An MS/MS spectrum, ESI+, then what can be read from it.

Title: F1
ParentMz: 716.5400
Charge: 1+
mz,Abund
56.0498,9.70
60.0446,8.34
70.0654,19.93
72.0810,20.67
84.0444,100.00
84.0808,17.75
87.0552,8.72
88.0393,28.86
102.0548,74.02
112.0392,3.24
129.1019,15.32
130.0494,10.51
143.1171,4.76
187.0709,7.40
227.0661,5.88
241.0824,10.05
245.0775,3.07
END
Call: By mass alone: 130.0494 C5H8NO3+, 129.1019 C6H13N2O+, 102.0548 C4H8NO2+, 88.0393 C3H6NO2+, 87.0552 C3H7N2O+, 84.0808 C5H10N+, 84.0444 C4H6NO+, 72.0810 C4H10N+, 70.0654 C4H8N+, 60.0446 C2H6NO+, 56.0498 C3H6N+. Possible markers: 84.0808 (lysine or pipecolate immonium), 84.0444 (glutamate or glutamine fragment), 70.0654 (proline immonium). RT = 171 s

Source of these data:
Species: Mus musculus
MS platform: Q Exactive
Preparation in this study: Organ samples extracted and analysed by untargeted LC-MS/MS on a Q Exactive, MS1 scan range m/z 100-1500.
Material: thymus
Sex: female
Project: ABX 3D Mouse Plates 22-28
Keywords: 3DMouse
Accession: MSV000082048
